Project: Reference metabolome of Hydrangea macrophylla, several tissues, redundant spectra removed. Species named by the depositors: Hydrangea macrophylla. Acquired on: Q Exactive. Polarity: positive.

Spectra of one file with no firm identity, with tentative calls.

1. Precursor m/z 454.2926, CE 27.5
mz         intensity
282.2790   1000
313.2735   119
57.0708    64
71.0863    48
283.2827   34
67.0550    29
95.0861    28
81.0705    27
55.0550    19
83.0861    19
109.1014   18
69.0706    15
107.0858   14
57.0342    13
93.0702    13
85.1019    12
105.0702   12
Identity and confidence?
Likely the lipid LPE 16:0 (C21H44NO7P, [M+H]+). Confidence 0.83.
Peak formulas, by exact mass: 282.2790 = C18H36NO+; 71.0863 = C5H11+; 57.0708 = C4H9+

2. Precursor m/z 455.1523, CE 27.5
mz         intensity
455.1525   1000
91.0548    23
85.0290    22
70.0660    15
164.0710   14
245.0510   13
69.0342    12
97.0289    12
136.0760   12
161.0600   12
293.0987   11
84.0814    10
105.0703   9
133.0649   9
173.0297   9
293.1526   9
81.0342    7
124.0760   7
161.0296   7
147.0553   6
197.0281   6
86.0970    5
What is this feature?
Low-mass fragments fit 147.0553 C8H7N2O+, 136.0760 C8H10NO+, 124.0760 C7H10NO+, 105.0703 C8H9+, 97.0289 C5H5O2+, 91.0548 C7H7+, 86.0970 C5H12N+, 85.0290 C4H5O2+, 84.0814 C5H10N+. Commonly read as 136.0760 (tyrosine immonium), 91.0548 (benzyl or tropylium), 86.0970 (leucine or isoleucine immonium), though other structures fit.

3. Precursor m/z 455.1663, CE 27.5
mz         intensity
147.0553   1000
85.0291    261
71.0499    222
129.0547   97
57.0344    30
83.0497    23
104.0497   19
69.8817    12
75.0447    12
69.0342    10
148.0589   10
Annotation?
Candidate ion formulas, none certain: C20H27N2O10+ 0.51; C21H23N6O6+ 0.20. Assuming C20H27N2O10+: fragments: 147.0553 C8H7N2O+, 129.0547 C6H9O3+, 85.0291 C4H5O2+, 71.0499 C4H7O+.

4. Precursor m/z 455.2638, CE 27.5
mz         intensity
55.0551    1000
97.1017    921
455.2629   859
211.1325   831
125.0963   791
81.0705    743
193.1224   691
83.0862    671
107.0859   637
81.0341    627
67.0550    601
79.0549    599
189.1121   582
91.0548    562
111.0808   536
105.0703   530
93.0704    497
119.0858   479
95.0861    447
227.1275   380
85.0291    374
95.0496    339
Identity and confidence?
Ion C24H39O8+, likely [M+H]+ of C24H38O8; structure open. Confidence 0.71.
Peak formulas, by exact mass: 455.2629 = precursor; 227.1275 = C12H19O4+; 211.1325 = C12H19O3+; 193.1224 = C12H17O2+; 189.1121 = C9H17O4+; 125.0963 = C8H13O+; 119.0858 = C9H11+; 111.0808 = C7H11O+; 107.0859 = C8H11+; 105.0703 = C8H9+; 97.1017 = C7H13+; 95.0861 = C7H11+; 95.0496 = C6H7O+; 93.0704 = C7H9+; 91.0548 = C7H7+; 85.0291 = C4H5O2+; 83.0862 = C6H11+; 81.0705 = C6H9+; 81.0341 = C5H5O+; 79.0549 = C6H7+; 67.0550 = C5H7+; 55.0551 = C4H7+

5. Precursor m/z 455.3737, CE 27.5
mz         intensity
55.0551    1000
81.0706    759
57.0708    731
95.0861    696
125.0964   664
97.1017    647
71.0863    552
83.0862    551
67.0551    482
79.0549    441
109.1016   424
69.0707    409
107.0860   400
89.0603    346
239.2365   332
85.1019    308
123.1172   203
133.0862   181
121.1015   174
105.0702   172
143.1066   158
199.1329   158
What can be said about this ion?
Low-mass fragments fit 143.1066 C8H15O2+, 133.0862 C6H13O3+, 125.0964 C8H13O+, 123.1172 C9H15+, 121.1015 C9H13+, 109.1016 C8H13+, 107.0860 C8H11+, 105.0702 C8H9+, 97.1017 C7H13+, 95.0861 C7H11+, 89.0603 C4H9O2+, 85.1019 C6H13+, 83.0862 C6H11+. Commonly read as 133.0862 (polyethylene glycol unit), 89.0603 (polyethylene glycol unit), though other structures fit.

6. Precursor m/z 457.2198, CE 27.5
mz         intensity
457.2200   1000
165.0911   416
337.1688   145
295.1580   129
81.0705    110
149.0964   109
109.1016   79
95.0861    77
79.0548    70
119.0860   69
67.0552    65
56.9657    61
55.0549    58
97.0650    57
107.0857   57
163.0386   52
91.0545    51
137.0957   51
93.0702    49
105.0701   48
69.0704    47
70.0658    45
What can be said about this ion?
Low-mass fragments fit 149.0964 C10H13O+, 119.0860 C9H11+, 109.1016 C8H13+, 107.0857 C8H11+, 105.0701 C8H9+, 97.0650 C6H9O+, 95.0861 C7H11+, 93.0702 C7H9+, 91.0545 C7H7+, 81.0705 C6H9+, 79.0548 C6H7+, 69.0704 C5H9+.

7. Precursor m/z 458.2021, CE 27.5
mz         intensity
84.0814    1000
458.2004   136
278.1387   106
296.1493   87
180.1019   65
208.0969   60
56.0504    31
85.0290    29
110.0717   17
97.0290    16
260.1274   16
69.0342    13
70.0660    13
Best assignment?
Precursor loses C6H12O6 to 278.1387. Candidate ion formulas, none certain: C21H32NO10+ 0.89. Assuming C21H32NO10+: fragments: 296.1493 C15H22NO5+, 278.1387 C15H20NO4+, 208.0969 C11H14NO3+, 180.1019 C10H14NO2+.

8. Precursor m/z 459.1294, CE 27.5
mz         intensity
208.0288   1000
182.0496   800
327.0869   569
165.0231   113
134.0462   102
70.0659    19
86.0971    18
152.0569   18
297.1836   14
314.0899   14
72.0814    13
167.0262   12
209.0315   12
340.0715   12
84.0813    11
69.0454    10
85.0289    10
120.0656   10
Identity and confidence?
Likely CSc1nc(NC(=O)NC(C(=O)O)C(C)O)c2ncn(C3OC(CO)C(O)C3O)c2n1 (C16H22N6O8S, [M+H]+). Class: Purine nucleosides. Confidence 0.74.
Peak formulas, by exact mass: 182.0496 = C6H8N5S+; 165.0231 = C6H5N4S+; 134.0462 = C5H4N5+
Candidates for C16H22N6O8S [M+H]+, with the chance of each: CSc1nc(NC(=O)NC(C(=O)O)C(C)O)c2ncn(C3OC(CO)C(O)C3O)c2n1: 74%; not listed: 26%

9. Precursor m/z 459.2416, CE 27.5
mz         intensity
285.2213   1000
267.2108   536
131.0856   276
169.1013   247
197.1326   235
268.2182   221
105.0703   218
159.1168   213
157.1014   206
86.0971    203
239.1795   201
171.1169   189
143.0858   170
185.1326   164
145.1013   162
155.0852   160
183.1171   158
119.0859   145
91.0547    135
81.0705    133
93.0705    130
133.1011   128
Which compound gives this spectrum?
Low-mass fragments fit 171.1169 C13H15+, 169.1013 C13H13+, 159.1168 C12H15+, 157.1014 C12H13+, 145.1013 C11H13+, 143.0858 C11H11+, 133.1011 C10H13+, 131.0856 C10H11+, 119.0859 C9H11+, 105.0703 C8H9+, 93.0705 C7H9+, 91.0547 C7H7+, 86.0971 C5H12N+, 81.0705 C6H9+. Commonly read as 86.0971 (leucine or isoleucine immonium), though other structures fit.

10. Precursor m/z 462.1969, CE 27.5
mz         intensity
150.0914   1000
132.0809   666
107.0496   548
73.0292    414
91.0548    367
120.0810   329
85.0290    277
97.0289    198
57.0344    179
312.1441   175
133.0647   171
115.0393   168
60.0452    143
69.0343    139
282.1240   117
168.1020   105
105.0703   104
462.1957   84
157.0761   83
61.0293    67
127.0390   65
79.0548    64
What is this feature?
Ion C20H32NO11+, likely [M+H]+ of C20H31NO11; structure open. Confidence 0.86.
Peak formulas, by exact mass: 462.1957 = precursor; 312.1441 = C15H22NO6+; 168.1020 = C9H14NO2+; 150.0914 = C9H12NO+; 133.0647 = C9H9O+; 132.0809 = C9H10N+; 127.0390 = C6H7O3+; 120.0810 = C8H10N+; 115.0393 = C5H7O3+; 107.0496 = C7H7O+; 105.0703 = C8H9+; 97.0289 = C5H5O2+; 91.0548 = C7H7+; 85.0290 = C4H5O2+; 79.0548 = C6H7+; 73.0292 = C3H5O2+; 69.0343 = C4H5O+; 61.0293 = C2H5O2+; 60.0452 = C2H6NO+; 57.0344 = C3H5O+

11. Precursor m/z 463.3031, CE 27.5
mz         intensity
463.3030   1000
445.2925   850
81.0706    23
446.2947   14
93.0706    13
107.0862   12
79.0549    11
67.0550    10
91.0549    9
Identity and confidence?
Ion C25H44NaO6+, likely [M+Na]+ of C25H44O6; structure open. Confidence 0.83.
Peak formulas, by exact mass: 463.3030 = precursor; 445.2925 = C25H42NaO5+ (loss of H2O)

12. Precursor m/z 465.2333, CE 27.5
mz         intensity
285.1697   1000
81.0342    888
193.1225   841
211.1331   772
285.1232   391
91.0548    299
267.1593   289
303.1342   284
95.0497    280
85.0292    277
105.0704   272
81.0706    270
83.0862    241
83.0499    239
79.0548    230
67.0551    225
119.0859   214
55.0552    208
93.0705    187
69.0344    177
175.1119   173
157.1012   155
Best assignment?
Ion C21H37O11+, likely [M+H]+ of C21H36O11; structure open. Confidence 0.84.
Peak formulas, by exact mass: 285.1697 = C15H25O5+; 267.1593 = C15H23O4+; 211.1331 = C12H19O3+; 193.1225 = C12H17O2+; 175.1119 = C12H15O+; 157.1012 = C12H13+; 119.0859 = C9H11+; 105.0704 = C8H9+; 95.0497 = C6H7O+; 93.0705 = C7H9+; 91.0548 = C7H7+; 85.0292 = C4H5O2+; 83.0862 = C6H11+; 83.0499 = C5H7O+; 81.0706 = C6H9+; 81.0342 = C5H5O+; 79.0548 = C6H7+; 69.0344 = C4H5O+; 67.0551 = C5H7+; 55.0552 = C4H7+

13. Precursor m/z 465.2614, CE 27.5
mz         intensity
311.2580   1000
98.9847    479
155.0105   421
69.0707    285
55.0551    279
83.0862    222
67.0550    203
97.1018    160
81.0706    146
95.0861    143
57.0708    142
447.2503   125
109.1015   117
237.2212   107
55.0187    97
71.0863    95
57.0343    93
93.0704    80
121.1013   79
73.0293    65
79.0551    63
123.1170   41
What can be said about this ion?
Likely the lipid LPG 16:1 (C22H43O9P, [M+H-H2O]+). Confidence 0.70.
Peak formulas, by exact mass: 311.2580 = C19H35O3+; 237.2212 = C16H29O+; 155.0105 = C3H8O5P+; 123.1170 = C9H15+; 121.1013 = C9H13+; 109.1015 = C8H13+; 98.9847 = H4O4P+; 97.1018 = C7H13+; 95.0861 = C7H11+; 93.0704 = C7H9+; 83.0862 = C6H11+; 81.0706 = C6H9+; 79.0551 = C6H7+; 73.0293 = C3H5O2+; 71.0863 = C5H11+; 69.0707 = C5H9+; 67.0550 = C5H7+; 57.0708 = C4H9+; 57.0343 = C3H5O+; 55.0551 = C4H7+; 55.0187 = C3H3O+

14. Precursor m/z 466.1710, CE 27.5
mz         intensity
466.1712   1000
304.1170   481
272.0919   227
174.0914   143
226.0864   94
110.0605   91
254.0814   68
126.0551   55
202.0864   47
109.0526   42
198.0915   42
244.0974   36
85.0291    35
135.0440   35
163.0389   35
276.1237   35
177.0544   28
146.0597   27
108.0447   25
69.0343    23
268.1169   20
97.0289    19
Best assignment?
Ion C22H28NO10+, likely [M+H]+ of C22H27NO10; structure open. Confidence 0.76.
Peak formulas, by exact mass: 466.1712 = precursor; 304.1170 = C13H20O8+•; 276.1237 = C15H18NO4+; 272.0919 = C15H14NO4+; 254.0814 = C15H12NO3+; 244.0974 = C14H14NO3+; 226.0864 = C14H12NO2+; 202.0864 = C12H12NO2+; 198.0915 = C13H12NO+; 177.0544 = C10H9O3+; 174.0914 = C11H12NO+; 163.0389 = C9H7O3+; 146.0597 = C9H8NO+; 135.0440 = C8H7O2+; 126.0551 = C6H8NO2+; 110.0605 = C6H8NO+; 108.0447 = C6H6NO+; 85.0291 = C4H5O2+; 69.0343 = C4H5O+

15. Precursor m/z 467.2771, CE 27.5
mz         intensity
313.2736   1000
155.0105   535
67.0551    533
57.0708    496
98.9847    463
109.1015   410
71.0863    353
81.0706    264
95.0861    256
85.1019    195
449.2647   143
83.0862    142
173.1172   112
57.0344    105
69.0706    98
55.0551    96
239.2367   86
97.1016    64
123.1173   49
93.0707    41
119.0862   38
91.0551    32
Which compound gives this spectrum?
Best ion formula, uncertain: C22H44O8P+. Class: Glycerophospholipids. Confidence 0.68.
Peak formulas, by exact mass: 313.2736 = C19H37O3+; 239.2367 = C16H31O+; 173.1172 = C9H17O3+; 155.0105 = C3H8O5P+; 123.1173 = C9H15+; 109.1015 = C8H13+; 98.9847 = H4O4P+; 97.1016 = C7H13+; 95.0861 = C7H11+; 93.0707 = C7H9+; 85.1019 = C6H13+; 83.0862 = C6H11+; 81.0706 = C6H9+; 71.0863 = C5H11+; 69.0706 = C5H9+; 67.0551 = C5H7+; 57.0708 = C4H9+; 57.0344 = C3H5O+; 55.0551 = C4H7+

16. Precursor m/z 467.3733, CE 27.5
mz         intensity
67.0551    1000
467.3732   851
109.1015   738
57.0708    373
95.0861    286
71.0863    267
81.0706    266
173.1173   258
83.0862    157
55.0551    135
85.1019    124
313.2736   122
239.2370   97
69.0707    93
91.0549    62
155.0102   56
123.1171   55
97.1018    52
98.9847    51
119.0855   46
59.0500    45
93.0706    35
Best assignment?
Best ion formula, uncertain: C28H51O5+. Confidence 0.81.
Peak formulas, by exact mass: 467.3732 = precursor; 313.2736 = C19H37O3+; 239.2370 = C16H31O+; 173.1173 = C9H17O3+; 123.1171 = C9H15+; 119.0855 = C9H11+; 109.1015 = C8H13+; 97.1018 = C7H13+; 95.0861 = C7H11+; 91.0549 = C7H7+; 85.1019 = C6H13+; 83.0862 = C6H11+; 81.0706 = C6H9+; 71.0863 = C5H11+; 69.0707 = C5H9+; 67.0551 = C5H7+; 59.0500 = C3H7O+; 57.0708 = C4H9+; 55.0551 = C4H7+

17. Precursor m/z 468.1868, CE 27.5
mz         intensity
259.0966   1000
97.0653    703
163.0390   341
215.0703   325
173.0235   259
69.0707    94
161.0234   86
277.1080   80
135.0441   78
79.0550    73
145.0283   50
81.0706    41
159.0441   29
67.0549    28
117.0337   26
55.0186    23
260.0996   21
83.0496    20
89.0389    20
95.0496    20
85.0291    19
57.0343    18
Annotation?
Best ion formula, uncertain: C22H30NO10+. Confidence 0.61.
Peak formulas, by exact mass: 277.1080 = C15H17O5+; 259.0966 = C15H15O4+; 215.0703 = C13H11O3+; 163.0390 = C9H7O3+; 161.0234 = C9H5O3+; 145.0283 = C9H5O2+; 135.0441 = C8H7O2+; 97.0653 = C6H9O+; 81.0706 = C6H9+; 79.0550 = C6H7+; 69.0707 = C5H9+

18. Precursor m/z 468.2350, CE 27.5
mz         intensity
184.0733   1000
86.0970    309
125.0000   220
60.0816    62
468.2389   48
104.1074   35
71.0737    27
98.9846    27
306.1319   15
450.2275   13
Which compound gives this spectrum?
Tentatively the lipid LPC 12:2;O2 (C20H38NO9P, [M+H]+). Confidence 0.77.
Peak formulas, by exact mass: 468.2389 = precursor; 184.0733 = C5H15NO4P+; 125.0000 = C2H6O4P+; 86.0970 = C5H12N+; 60.0816 = C3H10N+

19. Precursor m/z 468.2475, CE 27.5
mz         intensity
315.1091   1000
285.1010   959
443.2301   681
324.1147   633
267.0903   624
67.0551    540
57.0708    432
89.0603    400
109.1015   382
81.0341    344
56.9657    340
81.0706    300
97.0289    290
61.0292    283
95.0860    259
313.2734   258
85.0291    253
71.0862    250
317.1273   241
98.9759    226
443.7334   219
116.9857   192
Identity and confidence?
Low-mass fragments fit 109.1015 C8H13+, 97.0289 C5H5O2+, 95.0860 C7H11+, 89.0603 C4H9O2+, 81.0341 C5H5O+, 71.0862 C5H11+. Commonly read as 89.0603 (polyethylene glycol unit), though other structures fit.

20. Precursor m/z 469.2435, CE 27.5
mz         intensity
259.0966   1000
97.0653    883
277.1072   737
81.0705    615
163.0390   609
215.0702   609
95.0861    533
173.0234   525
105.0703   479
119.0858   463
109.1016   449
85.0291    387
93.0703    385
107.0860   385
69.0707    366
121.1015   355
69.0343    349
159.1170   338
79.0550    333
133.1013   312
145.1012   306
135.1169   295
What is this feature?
Candidate ion formulas, none certain: C24H37O9+ 0.89. Top candidate: [M+H]+ of C24H36O9. Assuming C24H37O9+: peaks explained: 277.1072 C15H17O5+, 215.0702 C13H11O3+, 163.0390 C9H7O3+, 159.1170 C12H15+, 145.1012 C11H13+, 135.1169 C10H15+, 133.1013 C10H13+, 121.1015 C9H13+, 119.0858 C9H11+, 109.1016 C8H13+, 107.0860 C8H11+, 105.0703 C8H9+, 97.0653 C6H9O+, 95.0861 C7H11+, 93.0703 C7H9+, 85.0291 C4H5O2+, 81.0705 C6H9+, 79.0550 C6H7+, 69.0707 C5H9+, 69.0343 C4H5O+.

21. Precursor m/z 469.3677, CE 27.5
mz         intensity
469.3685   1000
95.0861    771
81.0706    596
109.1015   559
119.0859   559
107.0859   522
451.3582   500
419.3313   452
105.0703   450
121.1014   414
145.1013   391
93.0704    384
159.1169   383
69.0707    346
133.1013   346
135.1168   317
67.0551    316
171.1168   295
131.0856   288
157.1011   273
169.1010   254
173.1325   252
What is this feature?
Ion C31H49O3+, likely [M+H]+ of C31H48O3; structure open. Class: Prenol lipids. Confidence 0.81.
Peak formulas, by exact mass: 469.3685 = precursor; 451.3582 = C31H47O2+ (loss of H2O); 419.3313 = C30H43O+ (loss of CH6O2); 173.1325 = C13H17+; 171.1168 = C13H15+; 169.1010 = C13H13+; 159.1169 = C12H15+; 157.1011 = C12H13+; 145.1013 = C11H13+; 135.1168 = C10H15+; 133.1013 = C10H13+; 131.0856 = C10H11+; 121.1014 = C9H13+; 119.0859 = C9H11+; 109.1015 = C8H13+; 107.0859 = C8H11+; 105.0703 = C8H9+; 95.0861 = C7H11+; 93.0704 = C7H9+; 81.0706 = C6H9+; 69.0707 = C5H9+; 67.0551 = C5H7+

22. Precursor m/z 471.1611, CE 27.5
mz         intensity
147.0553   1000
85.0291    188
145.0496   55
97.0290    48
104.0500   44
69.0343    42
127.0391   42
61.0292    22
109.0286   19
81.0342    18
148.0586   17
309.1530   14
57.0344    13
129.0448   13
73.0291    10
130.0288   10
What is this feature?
Precursor loses C12H20O10 to 147.0553. Candidate ion formulas, none certain: C20H27N2O11+ 0.83. Assuming C20H27N2O11+: fragments: 147.0553 C8H7N2O+, 145.0496 C6H9O4+, 127.0391 C6H7O3+, 104.0500 C7H6N+, 97.0290 C5H5O2+, 85.0291 C4H5O2+, 69.0343 C4H5O+.
